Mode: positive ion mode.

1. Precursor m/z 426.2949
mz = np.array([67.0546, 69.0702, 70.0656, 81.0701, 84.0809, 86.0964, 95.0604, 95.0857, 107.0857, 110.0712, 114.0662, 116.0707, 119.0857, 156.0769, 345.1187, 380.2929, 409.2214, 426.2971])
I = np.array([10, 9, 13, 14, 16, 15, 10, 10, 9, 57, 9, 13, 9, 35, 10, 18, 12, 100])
Tentative composition C22H40N3O5+. Eluted at 3.2 min.

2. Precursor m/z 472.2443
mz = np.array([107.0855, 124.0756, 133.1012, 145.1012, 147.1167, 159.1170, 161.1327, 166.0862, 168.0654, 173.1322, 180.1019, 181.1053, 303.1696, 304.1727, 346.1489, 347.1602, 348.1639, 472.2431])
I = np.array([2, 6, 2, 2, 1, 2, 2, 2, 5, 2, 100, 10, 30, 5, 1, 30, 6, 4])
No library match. Candidate ion formulas, none certain: C25H34N3O6+ (score 0.17, explains 88%). Eluted at 3.2 min.

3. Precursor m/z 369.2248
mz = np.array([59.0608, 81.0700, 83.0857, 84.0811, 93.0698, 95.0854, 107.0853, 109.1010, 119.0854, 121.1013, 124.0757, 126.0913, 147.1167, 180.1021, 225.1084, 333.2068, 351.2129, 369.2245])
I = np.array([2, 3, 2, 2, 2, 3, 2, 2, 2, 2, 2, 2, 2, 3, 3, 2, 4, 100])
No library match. Candidate ion formulas, none certain: C16H29N6O4+ (score 0.54, explains 95%). The first would be C16H28N6O4 as [M+H]+. Low-mass fragments fit 119.0854 C9H11+, 109.1010 C8H13+, 107.0853 C8H11+, 95.0854 C7H11+, 84.0811 C5H10N+, 83.0857 C6H11+, 81.0700 C6H9+, 59.0608 C2H7N2+. Possible markers: 84.0811 (lysine or pipecolate immonium). Eluted at 3.1 min.

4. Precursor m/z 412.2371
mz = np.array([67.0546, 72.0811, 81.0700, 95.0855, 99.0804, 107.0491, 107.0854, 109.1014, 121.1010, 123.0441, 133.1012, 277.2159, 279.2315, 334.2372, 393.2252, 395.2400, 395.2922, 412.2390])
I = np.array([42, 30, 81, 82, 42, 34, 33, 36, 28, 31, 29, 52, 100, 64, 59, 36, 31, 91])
Tentative composition C18H38NO7S+. A better scan would help confirm this. Eluted at 3.3 min.

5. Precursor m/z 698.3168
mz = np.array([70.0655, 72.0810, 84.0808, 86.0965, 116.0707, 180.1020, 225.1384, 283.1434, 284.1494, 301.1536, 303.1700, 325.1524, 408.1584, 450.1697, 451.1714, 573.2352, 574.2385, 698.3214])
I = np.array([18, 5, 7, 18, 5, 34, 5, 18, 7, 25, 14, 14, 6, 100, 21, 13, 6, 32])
Tentative composition C35H48N5O8S+. A better scan would help confirm this. Eluted at 3.2 min.

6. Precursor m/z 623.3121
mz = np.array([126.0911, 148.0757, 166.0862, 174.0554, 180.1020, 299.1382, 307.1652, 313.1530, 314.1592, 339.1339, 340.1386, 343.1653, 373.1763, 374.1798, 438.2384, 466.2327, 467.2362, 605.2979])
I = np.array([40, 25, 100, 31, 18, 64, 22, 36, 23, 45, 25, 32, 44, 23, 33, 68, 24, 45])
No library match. Candidate ion formulas, none certain: C38H43N2O6+ (score 0.28, explains 96%). Eluted at 3.2 min.

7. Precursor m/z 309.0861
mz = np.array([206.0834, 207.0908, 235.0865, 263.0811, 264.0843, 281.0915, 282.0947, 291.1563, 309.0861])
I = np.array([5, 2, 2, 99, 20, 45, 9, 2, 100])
Likely Flazin, O=C(O)c1cc2c([nH]c3ccccc32)c(-c2ccc(CO)o2)n1 (C17H12N2O4, [M+H]+). Eluted at 3.2 min.
Chance of each structure for C17H12N2O4 [M+H]+: Flazin, O=C(O)c1cc2c([nH]c3ccccc32)c(-c2ccc(CO)o2)n1 (0.75); something else (0.25)

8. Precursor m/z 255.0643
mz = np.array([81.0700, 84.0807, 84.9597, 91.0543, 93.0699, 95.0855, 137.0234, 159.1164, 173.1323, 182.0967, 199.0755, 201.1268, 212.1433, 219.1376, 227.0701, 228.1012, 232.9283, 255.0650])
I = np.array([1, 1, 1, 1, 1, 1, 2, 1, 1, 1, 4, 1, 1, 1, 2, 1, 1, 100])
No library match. Candidate ion formulas, none certain: C10H12ClN4O2+ (score 0.13, explains 57%). Losses from the precursor: CO to 227.0701. Low-mass fragments fit 95.0855 C7H11+, 93.0699 C7H9+, 91.0543 C7H7+, 84.0807 C5H10N+, 81.0700 C6H9+. Possible markers: 91.0543 (benzyl or tropylium), 84.0807 (lysine or pipecolate immonium). Eluted at 3.1 min.

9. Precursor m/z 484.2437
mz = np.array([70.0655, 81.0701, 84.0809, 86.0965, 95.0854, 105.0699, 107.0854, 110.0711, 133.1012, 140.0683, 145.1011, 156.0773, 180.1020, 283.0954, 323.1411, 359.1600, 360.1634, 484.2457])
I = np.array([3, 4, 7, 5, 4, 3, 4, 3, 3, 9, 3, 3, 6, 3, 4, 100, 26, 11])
Tentative composition C26H34N3O6+. The call may need more than this one scan. Eluted at 3.2 min.

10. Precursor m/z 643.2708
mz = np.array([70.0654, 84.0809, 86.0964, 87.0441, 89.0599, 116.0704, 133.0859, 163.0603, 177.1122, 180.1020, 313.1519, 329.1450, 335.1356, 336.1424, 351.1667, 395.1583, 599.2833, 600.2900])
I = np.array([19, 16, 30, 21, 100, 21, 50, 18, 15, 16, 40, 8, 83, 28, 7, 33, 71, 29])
Likely formula C33H40N4O8 ([M+Na]+, ion C33H40N4NaO8+). Eluted at 3.2 min.

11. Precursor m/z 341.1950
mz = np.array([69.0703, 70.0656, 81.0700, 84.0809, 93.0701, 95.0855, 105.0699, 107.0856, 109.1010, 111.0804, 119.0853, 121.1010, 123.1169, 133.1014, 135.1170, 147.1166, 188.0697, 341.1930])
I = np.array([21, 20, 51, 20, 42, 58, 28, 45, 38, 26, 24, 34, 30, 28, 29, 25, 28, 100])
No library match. Formula: undetermined. Low-mass fragments fit 135.1170 C10H15+, 133.1014 C10H13+, 123.1169 C9H15+, 109.1010 C8H13+, 107.0856 C8H11+, 95.0855 C7H11+, 93.0701 C7H9+, 81.0700 C6H9+. Eluted at 3.2 min.

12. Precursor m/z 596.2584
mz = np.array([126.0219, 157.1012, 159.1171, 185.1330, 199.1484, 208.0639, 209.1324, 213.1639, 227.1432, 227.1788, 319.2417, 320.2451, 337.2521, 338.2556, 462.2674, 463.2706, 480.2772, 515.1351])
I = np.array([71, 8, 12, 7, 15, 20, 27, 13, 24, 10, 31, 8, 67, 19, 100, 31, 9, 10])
Tentatively 3-Sulfocholyltaurine, CC(CCC(=O)NCCS(=O)(=O)O)C1CCC2C3C(O)CC4CC(OS(=O)(=O)O)CCC4(C)C3CC(O)C12C or a related isomer (C26H45NO10S2, [M+H]+). Eluted at 3.1 min.
Chance of each structure for C26H45NO10S2 [M+H]+: 3-Sulfocholyltaurine, CC(CCC(=O)NCCS(=O)(=O)O)C1CCC2C3C(O)CC4CC(OS(=O)(=O)O)CCC4(C)C3CC(O)C12C (0.40); CC(CCC(=O)NCCS(=O)(=O)O)C1CCC2C3C(OS(=O)(=O)O)CC4CC(O)CCC4(C)C3CC(O)C12C (0.13); CC(CCC(=O)NCCS(=O)(=O)O)C1CCC2C3C(OS(=O)(=O)O)C(O)C4CC(O)CCC4(C)C3CCC12C (0.06); something else (0.41)

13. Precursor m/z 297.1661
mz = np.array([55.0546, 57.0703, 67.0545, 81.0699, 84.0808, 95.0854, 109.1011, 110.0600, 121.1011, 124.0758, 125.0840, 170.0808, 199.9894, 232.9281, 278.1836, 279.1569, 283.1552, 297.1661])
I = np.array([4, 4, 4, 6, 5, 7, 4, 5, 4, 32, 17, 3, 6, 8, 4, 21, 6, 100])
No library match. Formula: undetermined. Losses from the precursor: H2O to 279.1569. Low-mass fragments fit 109.1011 C8H13+, 95.0854 C7H11+, 84.0808 C5H10N+, 81.0699 C6H9+, 67.0545 C5H7+, 57.0703 C4H9+, 55.0546 C4H7+. Possible markers: 84.0808 (lysine or pipecolate immonium). Eluted at 3.2 min.

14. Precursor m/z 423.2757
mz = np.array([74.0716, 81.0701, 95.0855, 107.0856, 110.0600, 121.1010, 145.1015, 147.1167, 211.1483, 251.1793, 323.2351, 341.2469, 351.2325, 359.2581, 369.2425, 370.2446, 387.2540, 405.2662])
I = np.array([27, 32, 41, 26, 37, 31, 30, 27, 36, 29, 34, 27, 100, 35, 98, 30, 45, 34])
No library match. Candidate ion formulas, none certain: C25H35N4O2+ (score 0.45, explains 91%). Losses from the precursor: H2O to 405.2662, 2 H2O to 387.2540. Low-mass fragments fit 147.1167 C11H15+, 145.1015 C11H13+, 107.0856 C8H11+, 95.0855 C7H11+, 81.0701 C6H9+, 74.0716 C2H8N3+. Eluted at 3.3 min.

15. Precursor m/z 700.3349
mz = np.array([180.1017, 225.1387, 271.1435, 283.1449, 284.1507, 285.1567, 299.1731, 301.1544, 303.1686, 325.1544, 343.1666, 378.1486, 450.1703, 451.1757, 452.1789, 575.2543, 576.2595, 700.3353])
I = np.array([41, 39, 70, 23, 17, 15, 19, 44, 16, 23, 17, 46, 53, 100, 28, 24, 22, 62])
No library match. Formula: undetermined. Eluted at 3.2 min.

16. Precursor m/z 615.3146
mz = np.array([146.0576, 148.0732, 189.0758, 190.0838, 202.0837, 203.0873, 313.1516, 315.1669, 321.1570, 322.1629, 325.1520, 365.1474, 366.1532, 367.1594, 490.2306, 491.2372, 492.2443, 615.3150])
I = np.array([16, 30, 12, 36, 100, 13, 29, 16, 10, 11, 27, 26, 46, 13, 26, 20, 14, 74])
[M+Na]+ of C33H44N4O6; best candidate, uncertain: Urobilinogen, CCC1=C(C)C(Cc2[nH]c(Cc3[nH]c(CC4NC(=O)C(C)=C4CC)c(C)c3CCC(=O)O)c(CCC(=O)O)c2C)NC1=O. Eluted at 3.2 min.
Chance of each structure for C33H44N4O6 [M+Na]+: Urobilinogen, CCC1=C(C)C(Cc2[nH]c(Cc3[nH]c(CC4NC(=O)C(C)=C4CC)c(C)c3CCC(=O)O)c(CCC(=O)O)c2C)NC1=O (0.64); CCC1=C(C)C(Cc2[nH]c(Cc3[nH]c(CC4NC(=O)C(CC)=C4C)c(C)c3CCC(=O)O)c(CCC(=O)O)c2C)NC1=O (0.04); something else (0.32)

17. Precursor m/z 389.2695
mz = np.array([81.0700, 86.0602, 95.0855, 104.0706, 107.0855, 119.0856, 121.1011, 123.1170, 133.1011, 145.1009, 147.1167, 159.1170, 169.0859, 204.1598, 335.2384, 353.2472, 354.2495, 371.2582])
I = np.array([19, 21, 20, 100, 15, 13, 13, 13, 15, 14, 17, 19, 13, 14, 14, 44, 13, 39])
Tentative composition C24H37O4+. Eluted at 3.3 min.

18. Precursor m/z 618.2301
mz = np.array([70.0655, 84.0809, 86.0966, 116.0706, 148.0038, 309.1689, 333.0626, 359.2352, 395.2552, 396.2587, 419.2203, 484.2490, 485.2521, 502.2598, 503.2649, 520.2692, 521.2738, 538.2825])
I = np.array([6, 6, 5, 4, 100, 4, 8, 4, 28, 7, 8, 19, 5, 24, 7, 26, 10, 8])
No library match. Formula: undetermined. Low-mass fragments fit 86.0966 C5H12N+, 84.0809 C5H10N+, 70.0655 C4H8N+. Eluted at 3.1 min.

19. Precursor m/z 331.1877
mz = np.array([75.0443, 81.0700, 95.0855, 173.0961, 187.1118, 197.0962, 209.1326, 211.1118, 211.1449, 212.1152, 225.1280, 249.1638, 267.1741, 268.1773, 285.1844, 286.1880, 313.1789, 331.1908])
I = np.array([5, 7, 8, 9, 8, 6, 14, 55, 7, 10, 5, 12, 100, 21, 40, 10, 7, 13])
Tentatively 15-Hydroxy-7-oxodehydroabietic acid, CC(C)(O)c1ccc2c(c1)C(=O)CC1C(C)(C(=O)O)CCCC21C or a related isomer (C20H26O4, [M+H]+). Eluted at 3.2 min.
Chance of each structure for C20H26O4 [M+H]+: 15-Hydroxy-7-oxodehydroabietic acid, CC(C)(O)c1ccc2c(c1)C(=O)CC1C(C)(C(=O)O)CCCC21C (0.25); C=C(CO)c1ccc2c(c1)C(O)CC1C(C)(C(=O)O)CCCC21C (0.12); something else (0.63)

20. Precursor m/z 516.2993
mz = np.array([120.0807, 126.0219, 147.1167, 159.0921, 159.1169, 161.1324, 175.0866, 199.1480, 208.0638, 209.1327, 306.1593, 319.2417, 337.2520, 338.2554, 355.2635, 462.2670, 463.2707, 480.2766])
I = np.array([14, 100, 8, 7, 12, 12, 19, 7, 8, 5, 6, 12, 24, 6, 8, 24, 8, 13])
[M+H]+ of C26H45NO7S; probably taurohyocholic acid, CC(CCC(=O)NCCS(=O)(=O)O)C1CCC2C3C(O)C(O)C4CC(O)CCC4(C)C3CCC12C or a near isomer. Eluted at 3.1 min.
Chance of each structure for C26H45NO7S [M+H]+: taurohyocholic acid, CC(CCC(=O)NCCS(=O)(=O)O)C1CCC2C3C(O)C(O)C4CC(O)CCC4(C)C3CCC12C (0.30); CC(CCC(=O)NCCS(=O)(=O)O)C1CCC2C3(O)CCC4CC(O)CCC4(C)C3CC(O)C12C (0.12); CC(CCC(=O)NCCS(=O)(=O)O)C1CCC2C3C(O)CC4CC(O)CCC4(C)C3(O)CCC12C (0.04); something else (0.54)

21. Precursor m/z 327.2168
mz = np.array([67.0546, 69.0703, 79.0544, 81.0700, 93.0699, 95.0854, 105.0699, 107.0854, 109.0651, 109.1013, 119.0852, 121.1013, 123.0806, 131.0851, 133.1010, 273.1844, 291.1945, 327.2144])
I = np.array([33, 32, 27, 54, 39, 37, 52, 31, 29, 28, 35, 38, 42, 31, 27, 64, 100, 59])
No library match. Formula: undetermined. Losses from the precursor: 3 H2O to 273.1844. Low-mass fragments fit 119.0852 C9H11+, 107.0854 C8H11+, 105.0699 C8H9+, 95.0854 C7H11+, 93.0699 C7H9+, 81.0700 C6H9+, 69.0703 C5H9+, 67.0546 C5H7+. Eluted at 3.2 min.

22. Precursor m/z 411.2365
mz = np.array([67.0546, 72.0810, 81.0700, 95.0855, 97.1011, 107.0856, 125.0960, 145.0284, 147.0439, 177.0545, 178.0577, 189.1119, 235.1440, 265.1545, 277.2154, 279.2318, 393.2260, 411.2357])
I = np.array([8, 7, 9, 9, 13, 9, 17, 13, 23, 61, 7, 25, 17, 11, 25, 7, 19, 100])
Tentative composition C22H35O7+. A better scan would help confirm this. Eluted at 3.1 min.

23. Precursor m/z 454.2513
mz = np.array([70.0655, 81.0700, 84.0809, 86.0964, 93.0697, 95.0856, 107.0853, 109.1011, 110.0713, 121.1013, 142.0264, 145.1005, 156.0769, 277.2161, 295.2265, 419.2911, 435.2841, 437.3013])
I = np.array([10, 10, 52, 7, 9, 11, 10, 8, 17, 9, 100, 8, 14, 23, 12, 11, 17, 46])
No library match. Formula: undetermined. Low-mass fragments fit 145.1005 C11H13+, 109.1011 C8H13+, 107.0853 C8H11+, 95.0856 C7H11+, 93.0697 C7H9+, 84.0809 C5H10N+, 81.0700 C6H9+, 70.0655 C4H8N+. Possible markers: 84.0809 (lysine or pipecolate immonium). Eluted at 3.2 min.

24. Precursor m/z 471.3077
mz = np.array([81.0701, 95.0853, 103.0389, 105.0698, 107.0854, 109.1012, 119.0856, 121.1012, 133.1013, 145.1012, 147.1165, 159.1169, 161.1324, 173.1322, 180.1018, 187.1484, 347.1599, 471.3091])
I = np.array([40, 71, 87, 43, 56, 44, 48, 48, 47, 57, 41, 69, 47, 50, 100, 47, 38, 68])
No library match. Candidate ion formulas, none certain: C24H43N2O7+ (score 0.17, explains 96%). Low-mass fragments fit 173.1322 C13H17+, 159.1169 C12H15+, 145.1012 C11H13+, 133.1013 C10H13+, 119.0856 C9H11+, 107.0854 C8H11+, 103.0389 C4H7O3+, 95.0853 C7H11+. Eluted at 3.3 min.

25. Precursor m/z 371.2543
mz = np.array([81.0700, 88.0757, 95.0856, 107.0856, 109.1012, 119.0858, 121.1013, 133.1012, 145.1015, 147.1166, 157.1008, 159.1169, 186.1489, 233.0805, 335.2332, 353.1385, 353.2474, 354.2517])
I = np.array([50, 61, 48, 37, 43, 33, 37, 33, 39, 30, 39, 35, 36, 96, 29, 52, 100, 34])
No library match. Formula: undetermined. Losses from the precursor: 2 H2O to 335.2332. Low-mass fragments fit 159.1169 C12H15+, 157.1008 C12H13+, 145.1015 C11H13+, 109.1012 C8H13+, 107.0856 C8H11+, 95.0856 C7H11+, 88.0757 C4H10NO+, 81.0700 C6H9+. Eluted at 3.2 min.

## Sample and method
Source: Mus musculus
Mass spectrometer: Q Exactive
Preparation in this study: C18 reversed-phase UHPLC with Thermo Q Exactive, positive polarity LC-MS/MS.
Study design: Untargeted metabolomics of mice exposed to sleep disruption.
Strain: C57BL/6N
Method: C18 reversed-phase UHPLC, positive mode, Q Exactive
Treatment: sleep disruption (group not specified)
Study: ONR MouseStudy
Tags: Sleep disruption
Accession: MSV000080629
